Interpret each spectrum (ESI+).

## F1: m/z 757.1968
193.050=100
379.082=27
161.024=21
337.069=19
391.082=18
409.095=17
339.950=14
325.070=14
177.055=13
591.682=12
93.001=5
C36H37O18+; most likely C36H36O18 as [M+H]+. No structure assigned. Likely class: Flavonoids. RT = 4.4 min.
Peaks:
- 161.024: C9H5O3+
- 177.055: C10H9O3+
- 193.050: C10H9O4+
- 325.070: C18H13O6+
- 337.069: C19H13O6+
- 379.082: C21H15O7+
- 391.082: C22H15O7+

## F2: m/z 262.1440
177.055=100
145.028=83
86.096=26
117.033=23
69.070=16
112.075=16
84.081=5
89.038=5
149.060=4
Tentatively COc1cc(C=CC(=O)N2CCCCC2)ccc1O (C15H19NO3, [M+H]+). RT = 6.8 min.
Chance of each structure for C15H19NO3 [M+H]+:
- COc1cc(C=CC(=O)N2CCCCC2)ccc1O: 69%
- not listed: 31%
Peaks:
- 69.070: C5H9+
- 84.081: C5H10N+
- 86.096: C5H12N+
- 89.038: C7H5+
- 112.075: C6H10NO+
- 117.033: C8H5O+
- 145.028: C9H5O2+
- 149.060: C9H9O2+
- 177.055: C10H9O3+ loss of C5H11N

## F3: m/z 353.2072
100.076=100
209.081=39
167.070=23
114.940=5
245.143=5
C18H29N2O5+; most likely C18H28N2O5 as [M+H]+. No structure assigned. RT = 7.0 min.
Peaks:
- 100.076: C5H10NO+
- 167.070: C9H11O3+
- 209.081: C11H13O4+

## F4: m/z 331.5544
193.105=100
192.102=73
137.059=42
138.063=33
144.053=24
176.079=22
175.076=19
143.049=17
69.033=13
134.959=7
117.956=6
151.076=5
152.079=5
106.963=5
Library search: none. No formula scored well. By mass alone: 69.033 C4H5O+. RT = 4.1 min

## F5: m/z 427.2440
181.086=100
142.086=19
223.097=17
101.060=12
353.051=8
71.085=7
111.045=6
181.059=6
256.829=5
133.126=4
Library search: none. Ranked ion formulas (unconfirmed): C21H35N2O7+ (score 0.57, explains 74%). The first would be C21H34N2O7 as [M+H]+. If C21H35N2O7+: assigned ions: 223.097 C12H15O4+, 181.086 C10H13O3+, 142.086 C7H12NO2+, 111.045 C6H7O2+, 101.060 C5H9O2+, 71.085 C5H11+. RT = 6.8 min

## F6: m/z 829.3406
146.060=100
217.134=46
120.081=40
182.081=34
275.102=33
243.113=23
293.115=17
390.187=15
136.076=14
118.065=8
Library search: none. No formula scored well. By mass alone: 120.081 C8H10N+, 118.065 C8H8N+. RT = 6.2 min

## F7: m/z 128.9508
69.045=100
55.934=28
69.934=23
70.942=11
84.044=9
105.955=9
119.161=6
Best ion formula, uncertain: C2H3Cl2O2+. This spectrum alone may not be enough to confirm it. Much of the strong signal is not assigned to this ion. RT = 6.5 min

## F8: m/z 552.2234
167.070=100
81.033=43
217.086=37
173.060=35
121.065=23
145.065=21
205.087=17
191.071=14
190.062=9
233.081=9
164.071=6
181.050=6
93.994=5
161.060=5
Best ion formula, uncertain: C30H34NO9+. RT = 5.8 min.
Peaks:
- 81.033: C5H5O+
- 121.065: C8H9O+
- 145.065: C10H9O+
- 161.060: C10H9O2+
- 164.071: C9H10NO2+
- 167.070: C9H11O3+
- 173.060: C11H9O2+
- 181.050: C9H9O4+
- 191.071: C11H11O3+
- 205.087: C12H13O3+
- 217.086: C13H13O3+
- 233.081: C13H13O4+

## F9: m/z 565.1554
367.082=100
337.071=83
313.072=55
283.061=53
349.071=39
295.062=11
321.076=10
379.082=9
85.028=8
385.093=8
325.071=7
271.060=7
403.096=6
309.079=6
Tentatively O=c1cc(-c2ccc(O)cc2)oc2cc(OC3OC(CO)C(O)C(O)C3O)c(C3OCC(O)C(O)C3O)c(O)c12 or a related isomer (C26H28O14, [M+H]+). RT = 4.9 min.
Peaks:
- 85.028: C4H5O2+
- 271.060: C15H11O5+
- 283.061: C16H11O5+
- 313.072: C17H13O6+
- 321.076: C19H13O5+
- 325.071: C18H13O6+
- 337.071: C19H13O6+
- 367.082: C20H15O7+

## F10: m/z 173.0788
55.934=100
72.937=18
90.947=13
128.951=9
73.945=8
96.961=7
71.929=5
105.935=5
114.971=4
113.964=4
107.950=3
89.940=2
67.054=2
Reads as inorganic or metal-containing ion. RT = 4.5 min

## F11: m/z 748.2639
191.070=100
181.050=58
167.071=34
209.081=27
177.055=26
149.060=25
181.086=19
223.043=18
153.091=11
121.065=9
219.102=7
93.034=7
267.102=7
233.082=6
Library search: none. Ranked ion formulas (unconfirmed): C36H46NO14S+ (score 0.24, explains 97%). By mass alone: 167.071 C9H11O3+, 153.091 C9H13O2+, 121.065 C8H9O+, 93.034 C6H5O+. RT = 5.7 min

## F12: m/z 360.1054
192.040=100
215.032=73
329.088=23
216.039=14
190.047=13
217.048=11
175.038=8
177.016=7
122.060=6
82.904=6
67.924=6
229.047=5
Best ion formula, uncertain: C16H19NNaO7+. Another ion of the same compound would help confirm this. RT = 6.8 min.
Peaks:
- 122.060: C7H8NO+
- 175.038: C10H7O3+
- 177.016: C7H6NaO4+
- 190.047: C8H9NNaO3+
- 192.040: C8H9NaO4+•
- 216.039: C10H9NaO4+•
- 229.047: C11H10NaO4+
- 329.088: C15H16NNaO6+•

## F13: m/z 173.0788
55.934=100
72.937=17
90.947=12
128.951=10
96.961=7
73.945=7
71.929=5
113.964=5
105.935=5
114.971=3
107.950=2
Reads as inorganic or metal-containing ion. RT = 6.5 min

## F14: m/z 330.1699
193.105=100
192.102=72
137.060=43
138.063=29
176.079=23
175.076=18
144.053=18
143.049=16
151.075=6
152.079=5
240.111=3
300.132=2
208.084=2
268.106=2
Tentatively Reticuline, COc1ccc(CC2c3cc(O)c(OC)cc3CCN2C)cc1O (C19H23NO4, [M+H]+). Much of the strong signal is not assigned to this ion. RT = 4.1 min

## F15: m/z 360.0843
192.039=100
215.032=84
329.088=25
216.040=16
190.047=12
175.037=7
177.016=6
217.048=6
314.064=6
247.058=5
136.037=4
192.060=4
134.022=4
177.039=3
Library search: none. Ranked ion formulas (unconfirmed): C19H13F3NO3+ (score 0.52, explains 79%); C11H19N3NaO7S+ (score 0.26, explains 79%). If C19H13F3NO3+: main product ions: 217.048 C10H8F3O2+, 215.032 C10H6F3O2+, 190.047 C8H7F3NO+, 177.016 C7H4F3O2+, 175.037 C8H6F3O+, 136.037 C5H5F3N+, 134.022 C5H3F3N+. RT = 6.8 min

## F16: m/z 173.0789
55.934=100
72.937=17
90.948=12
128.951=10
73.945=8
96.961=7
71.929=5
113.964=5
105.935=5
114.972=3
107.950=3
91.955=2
Reads as inorganic or metal-containing ion. RT = 5.9 min

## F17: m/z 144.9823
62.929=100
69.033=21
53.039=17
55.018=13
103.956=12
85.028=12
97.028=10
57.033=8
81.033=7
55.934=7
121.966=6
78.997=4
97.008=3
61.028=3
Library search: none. No formula scored well. RT = 5.1 min

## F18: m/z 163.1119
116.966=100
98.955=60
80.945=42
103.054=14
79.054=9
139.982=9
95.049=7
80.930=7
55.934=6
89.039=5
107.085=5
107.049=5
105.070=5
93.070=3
Best ion formula, uncertain: C11H15O+. Much of the strong signal is not assigned to this ion. RT = 4.6 min

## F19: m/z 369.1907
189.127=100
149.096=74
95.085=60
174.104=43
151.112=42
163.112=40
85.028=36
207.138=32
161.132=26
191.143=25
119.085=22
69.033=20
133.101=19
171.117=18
C19H29O7+; most likely C19H28O7 as [M+H]+. No structure assigned. RT = 4.0 min.
Peaks:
- 69.033: C4H5O+
- 85.028: C4H5O2+
- 95.085: C7H11+
- 119.085: C9H11+
- 133.101: C10H13+
- 149.096: C10H13O+
- 151.112: C10H15O+
- 161.132: C12H17+
- 163.112: C11H15O+
- 171.117: C13H15+
- 174.104: C12H14O+•
- 189.127: C13H17O+
- 191.143: C13H19O+
- 207.138: C13H19O2+

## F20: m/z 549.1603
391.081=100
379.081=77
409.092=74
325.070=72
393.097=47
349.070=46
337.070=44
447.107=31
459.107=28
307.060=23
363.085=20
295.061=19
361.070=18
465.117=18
C26H29O13+; most likely C26H28O13 as [M+H]+. No structure assigned. Much of the strong signal is not assigned to this ion. RT = 5.2 min

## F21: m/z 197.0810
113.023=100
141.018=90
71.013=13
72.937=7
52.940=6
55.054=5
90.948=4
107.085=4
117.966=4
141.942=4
C10H13O4+; most likely C10H12O4 as [M+H]+. No structure assigned. RT = 5.6 min.
Peaks:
- 55.054: C4H7+
- 71.013: C3H3O2+
- 107.085: C8H11+ loss of C2H2O4
- 113.023: C5H5O3+ loss of C5H8O
- 141.018: C6H5O4+ loss of C4H8

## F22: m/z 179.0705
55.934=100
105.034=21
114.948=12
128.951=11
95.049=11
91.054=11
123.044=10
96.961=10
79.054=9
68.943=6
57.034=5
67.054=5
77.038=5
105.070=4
C10H11O3+; most likely C10H10O3 as [M+H]+. No structure assigned. Much of the strong signal is not assigned to this ion. RT = 4.3 min

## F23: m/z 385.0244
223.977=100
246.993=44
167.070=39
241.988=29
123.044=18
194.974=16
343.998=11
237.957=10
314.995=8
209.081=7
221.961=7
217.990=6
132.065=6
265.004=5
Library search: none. Ranked ion formulas (unconfirmed): C10H10N4NaO11+ (score 0.10, explains 94%). By mass alone: 132.065 C5H10NO3+, 123.044 C7H7O2+. RT = 3.8 min

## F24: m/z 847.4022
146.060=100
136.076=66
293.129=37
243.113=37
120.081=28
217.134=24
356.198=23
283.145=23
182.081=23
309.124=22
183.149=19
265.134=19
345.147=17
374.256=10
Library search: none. No formula scored well. By mass alone: 136.076 C8H10NO+, 120.081 C8H10N+. RT = 6.6 min

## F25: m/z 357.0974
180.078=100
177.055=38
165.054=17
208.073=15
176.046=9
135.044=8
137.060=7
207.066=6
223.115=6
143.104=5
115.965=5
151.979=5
Best ion formula, uncertain: C19H17O7+. RT = 6.4 min.
Peaks:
- 135.044: C8H7O2+
- 137.060: C8H9O2+
- 165.054: C9H9O3+
- 177.055: C10H9O3+
- 180.078: C10H12O3+•
- 207.066: C11H11O4+
- 208.073: C11H12O4+•

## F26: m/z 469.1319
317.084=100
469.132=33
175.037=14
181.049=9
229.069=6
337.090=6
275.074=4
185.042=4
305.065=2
[M+Na]+ of C19H26O12; probably Gaultherin, COC(=O)c1ccccc1OC1OC(COC2OCC(O)C(O)C2O)C(O)C(O)C1O or a near isomer. RT = 4.2 min.
Chance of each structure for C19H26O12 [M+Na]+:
- Gaultherin, COC(=O)c1ccccc1OC1OC(COC2OCC(O)C(O)C2O)C(O)C(O)C1O: 39%
- not listed: 61%
Peaks:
- 175.037: C8H8NaO3+
- 181.049: C9H9O4+
- 229.069: C8H14NaO6+
- 317.084: C11H18NaO9+
- 337.090: C14H18NaO8+
- 469.132: precursor

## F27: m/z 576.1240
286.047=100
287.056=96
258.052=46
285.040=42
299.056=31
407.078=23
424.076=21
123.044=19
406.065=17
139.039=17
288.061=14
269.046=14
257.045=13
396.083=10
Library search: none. No formula scored well. By mass alone: 139.039 C7H7O3+, 123.044 C7H7O2+. RT = 4.8 min

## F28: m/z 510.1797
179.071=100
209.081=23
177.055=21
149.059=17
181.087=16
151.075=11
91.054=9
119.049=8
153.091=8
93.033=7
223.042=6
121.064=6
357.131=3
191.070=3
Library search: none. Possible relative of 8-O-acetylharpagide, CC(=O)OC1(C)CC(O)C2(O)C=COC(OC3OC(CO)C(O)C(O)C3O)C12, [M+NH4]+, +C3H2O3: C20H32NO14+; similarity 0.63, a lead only. Ranked ion formulas (unconfirmed): C18H33NNaO14+ (score 0.36, explains 94%). By mass alone: 153.091 C9H13O2+, 121.064 C8H9O+, 93.033 C6H5O+, 91.054 C7H7+. RT = 6.2 min

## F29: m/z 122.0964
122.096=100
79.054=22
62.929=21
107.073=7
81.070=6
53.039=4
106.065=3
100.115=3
C8H12N+; most likely C8H11N as [M+H]+. No structure assigned. RT = 5.6 min.
Chance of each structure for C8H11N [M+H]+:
- 2,4,6-Trimethylpyridine, Cc1cc(C)nc(C)c1: 43%
- 2,3,6-trimethylpyridine, Cc1ccc(C)c(C)n1: 4%
- not listed: 53%
Peaks:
- 53.039: C4H5+ loss of C4H7N
- 79.054: C6H7+ loss of C2H5N
- 81.070: C6H9+ loss of C2H3N
- 106.065: C7H8N+ loss of CH4
- 107.073: C7H9N+•
- 122.096: precursor

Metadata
Organism or sample type: Piper
Acquired on: Orbitrap ID-X
Study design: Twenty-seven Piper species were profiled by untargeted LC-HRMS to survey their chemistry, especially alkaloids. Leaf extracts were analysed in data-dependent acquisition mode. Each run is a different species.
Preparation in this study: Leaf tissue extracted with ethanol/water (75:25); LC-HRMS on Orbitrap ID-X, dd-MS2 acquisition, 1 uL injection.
This injection: method: LC-HRMS Orbitrap ID-X, dd-MS2, 1 uL injection; material: leaf; extract: ethanol/water 75:25
Study: Piper Plants LC-HRMS Screening
Repository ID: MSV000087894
